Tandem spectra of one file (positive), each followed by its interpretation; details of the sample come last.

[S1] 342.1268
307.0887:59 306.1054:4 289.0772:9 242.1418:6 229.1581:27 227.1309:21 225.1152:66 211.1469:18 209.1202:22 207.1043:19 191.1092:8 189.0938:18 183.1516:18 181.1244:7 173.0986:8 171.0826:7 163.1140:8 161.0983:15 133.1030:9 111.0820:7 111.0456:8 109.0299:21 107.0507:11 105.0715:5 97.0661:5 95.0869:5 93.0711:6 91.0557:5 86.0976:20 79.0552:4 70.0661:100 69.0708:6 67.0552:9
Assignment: Precursor loses H2O + NH3 to 307.0887. Low-mass fragments fit 97.0661 C6H9O+, 93.0711 C7H9+, 86.0976 C5H12N+, 70.0661 C4H8N+, 69.0708 C5H9+, 67.0552 C5H7+. Often a marker: 86.0976 (leucine or isoleucine immonium), 70.0661 (proline immonium); isomers are possible. No confident formula. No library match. Eluted at 251 s.

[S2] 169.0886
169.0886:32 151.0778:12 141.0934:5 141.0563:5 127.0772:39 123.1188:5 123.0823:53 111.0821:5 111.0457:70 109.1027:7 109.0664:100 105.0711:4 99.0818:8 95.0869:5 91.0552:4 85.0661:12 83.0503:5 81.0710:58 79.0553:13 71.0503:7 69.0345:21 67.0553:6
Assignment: Precursor loses H2O to 151.0778, C2H2O to 127.0772, CH2O2 to 123.0823, C2H4O2 to 109.0664. Low-mass fragments fit 99.0818 C6H11O+, 95.0869 C7H11+, 85.0661 C5H9O+, 81.0710 C6H9+, 79.0553 C6H7+, 71.0503 C4H7O+, 69.0345 C4H5O+, 67.0553 C5H7+. No confident formula. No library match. Eluted at 247 s.

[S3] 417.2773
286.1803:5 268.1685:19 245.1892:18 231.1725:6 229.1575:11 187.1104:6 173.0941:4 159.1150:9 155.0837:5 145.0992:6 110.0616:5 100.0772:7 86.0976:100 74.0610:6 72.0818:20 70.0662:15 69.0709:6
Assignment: Low-mass fragments fit 86.0976 C5H12N+, 74.0610 C3H8NO+, 72.0818 C4H10N+, 70.0662 C4H8N+, 69.0709 C5H9+. Often a marker: 86.0976 (leucine or isoleucine immonium), 70.0662 (proline immonium); isomers are possible. No confident formula. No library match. Eluted at 248 s.

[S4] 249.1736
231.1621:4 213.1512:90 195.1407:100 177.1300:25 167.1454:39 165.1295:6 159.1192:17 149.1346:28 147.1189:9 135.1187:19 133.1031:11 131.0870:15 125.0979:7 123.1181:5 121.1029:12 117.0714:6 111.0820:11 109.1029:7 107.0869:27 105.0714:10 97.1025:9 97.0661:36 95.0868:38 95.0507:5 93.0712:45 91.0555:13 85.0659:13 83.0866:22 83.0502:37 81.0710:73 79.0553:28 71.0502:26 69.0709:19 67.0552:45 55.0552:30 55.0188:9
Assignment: Precursor loses 2 H2O to 213.1512, 3 H2O to 195.1407. Low-mass fragments fit 97.1025 C7H13+, 85.0659 C5H9O+, 83.0866 C6H11+, 71.0502 C4H7O+, 69.0709 C5H9+, 55.0552 C4H7+. No confident formula. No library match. Eluted at 248 s.

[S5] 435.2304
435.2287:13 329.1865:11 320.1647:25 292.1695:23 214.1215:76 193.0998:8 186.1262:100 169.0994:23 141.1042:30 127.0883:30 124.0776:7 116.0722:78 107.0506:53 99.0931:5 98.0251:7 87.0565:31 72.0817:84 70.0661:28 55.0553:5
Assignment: Low-mass fragments fit 87.0565 C3H7N2O+, 72.0817 C4H10N+, 70.0661 C4H8N+. Often a marker: 70.0661 (proline immonium); isomers are possible. No confident formula. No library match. Eluted at 252 s.

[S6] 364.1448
311.0955:8[C15H19O5S+ (loss of 2 H2O + NH3)] 199.1468:23 171.1514:37 166.0885:5 152.0587:7 120.0824:7 72.0818:100[C4H10N+] 55.0553:7[C4H7+]
Assignment: C15H26NO7S+; most likely C15H25NO7S as [M+H]+. No structure assigned. A better scan would help confirm this. Eluted at 249 s.
Possible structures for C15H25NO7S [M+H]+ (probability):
- NC(CSC(CC(=O)CCCCCCCC(=O)O)C(=O)O)C(=O)O (in silico) 12%
- other 88%

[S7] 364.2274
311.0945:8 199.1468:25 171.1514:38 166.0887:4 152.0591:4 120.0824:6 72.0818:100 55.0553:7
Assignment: Low-mass fragments fit 72.0818 C4H10N+, 55.0553 C4H7+. No confident formula. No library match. Eluted at 250 s.

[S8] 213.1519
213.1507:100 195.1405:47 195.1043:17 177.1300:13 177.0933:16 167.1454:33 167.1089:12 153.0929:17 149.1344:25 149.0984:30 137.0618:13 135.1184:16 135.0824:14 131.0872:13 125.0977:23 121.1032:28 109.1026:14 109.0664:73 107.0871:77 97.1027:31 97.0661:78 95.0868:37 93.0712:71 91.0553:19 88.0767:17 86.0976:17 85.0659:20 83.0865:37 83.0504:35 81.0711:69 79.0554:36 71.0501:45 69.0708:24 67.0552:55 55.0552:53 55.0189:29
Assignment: Precursor loses H2O to 195.1405, 2 H2O to 177.1300, CH2O2 to 167.1454, C2H6O to 167.1089. Low-mass fragments fit 97.0661 C6H9O+. No confident formula. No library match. Eluted at 253 s.

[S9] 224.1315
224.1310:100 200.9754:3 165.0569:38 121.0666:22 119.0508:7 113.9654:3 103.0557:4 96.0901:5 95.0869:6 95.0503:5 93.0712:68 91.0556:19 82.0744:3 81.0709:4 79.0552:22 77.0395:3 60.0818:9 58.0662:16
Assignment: Precursor loses C3H9N to 165.0569. Low-mass fragments fit 60.0818 C3H10N+, 58.0662 C3H8N+. No confident formula. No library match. Eluted at 246 s.

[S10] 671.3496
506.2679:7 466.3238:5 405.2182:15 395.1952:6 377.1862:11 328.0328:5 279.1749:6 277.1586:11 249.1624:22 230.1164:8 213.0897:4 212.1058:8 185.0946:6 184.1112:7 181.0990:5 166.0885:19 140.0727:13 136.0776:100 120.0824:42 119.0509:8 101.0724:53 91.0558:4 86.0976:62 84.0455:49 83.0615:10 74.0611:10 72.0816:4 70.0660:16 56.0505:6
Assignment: Ion formula probably C32H47N8O8+. This spectrum alone may not be enough to confirm it. Eluted at 248 s.

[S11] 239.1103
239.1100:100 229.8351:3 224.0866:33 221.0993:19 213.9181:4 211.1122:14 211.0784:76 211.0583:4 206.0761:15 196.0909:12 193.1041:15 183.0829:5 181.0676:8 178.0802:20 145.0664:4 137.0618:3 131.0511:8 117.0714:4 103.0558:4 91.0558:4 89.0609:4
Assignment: Precursor loses H2O to 221.0993, C2H4 to 211.0784, CH2O2 to 193.1041. Formula candidates: C13H19O2S+ (65% of fragment height). Assuming C13H19O2S+: fragments: 221.0993 C13H17OS+, 211.0784 C11H15O2S+, 193.1041 C12H17S+, 183.0829 C10H15OS+, 181.0676 C10H13OS+. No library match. Eluted at 250 s.

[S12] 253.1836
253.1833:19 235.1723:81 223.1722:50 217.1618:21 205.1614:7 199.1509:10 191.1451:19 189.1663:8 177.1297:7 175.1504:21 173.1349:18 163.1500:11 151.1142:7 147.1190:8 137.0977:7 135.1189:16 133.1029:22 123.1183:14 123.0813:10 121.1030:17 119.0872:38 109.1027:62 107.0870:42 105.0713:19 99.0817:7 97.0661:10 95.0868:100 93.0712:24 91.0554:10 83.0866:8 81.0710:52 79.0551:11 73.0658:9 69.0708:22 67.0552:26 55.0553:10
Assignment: Precursor loses H2O to 235.1723, CH2O to 223.1722, 2 H2O to 217.1618. No confident formula. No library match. Eluted at 246 s.

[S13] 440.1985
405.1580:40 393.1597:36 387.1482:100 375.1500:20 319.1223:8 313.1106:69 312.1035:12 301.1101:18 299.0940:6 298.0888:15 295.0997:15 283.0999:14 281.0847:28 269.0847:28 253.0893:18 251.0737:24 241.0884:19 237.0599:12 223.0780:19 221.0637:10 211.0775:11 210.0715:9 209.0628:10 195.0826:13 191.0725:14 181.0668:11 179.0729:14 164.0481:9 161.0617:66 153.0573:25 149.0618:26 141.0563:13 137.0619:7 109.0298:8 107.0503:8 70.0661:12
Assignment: Low-mass fragments fit 109.0298 C6H5O2+, 107.0503 C7H7O+, 70.0661 C4H8N+. No confident formula. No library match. Eluted at 251 s.

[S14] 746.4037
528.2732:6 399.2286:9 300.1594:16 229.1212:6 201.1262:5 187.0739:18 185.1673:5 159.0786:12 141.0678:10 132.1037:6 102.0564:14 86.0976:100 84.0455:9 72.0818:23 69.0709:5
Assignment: Low-mass fragments fit 102.0564 C4H8NO2+, 86.0976 C5H12N+, 84.0455 C4H6NO+, 72.0818 C4H10N+, 69.0709 C5H9+. Often a marker: 86.0976 (leucine or isoleucine immonium); isomers are possible. No confident formula. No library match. Eluted at 252 s.

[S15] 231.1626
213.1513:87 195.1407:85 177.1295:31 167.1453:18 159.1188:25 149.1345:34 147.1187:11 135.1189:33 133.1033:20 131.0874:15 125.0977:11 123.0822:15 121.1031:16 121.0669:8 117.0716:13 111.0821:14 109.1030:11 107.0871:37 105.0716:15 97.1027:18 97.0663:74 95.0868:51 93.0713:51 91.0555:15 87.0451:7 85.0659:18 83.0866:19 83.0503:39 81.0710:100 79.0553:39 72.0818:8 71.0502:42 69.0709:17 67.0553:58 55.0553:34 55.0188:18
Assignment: The ion is C13H19N4+. May be an in-source fragment. Eluted at 250 s.

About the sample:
Sample origin: Mus musculus
Mass spectrometer: Q Exactive
Dataset: Undernourished Mouse Metabolomics Protein Restriction
MassIVE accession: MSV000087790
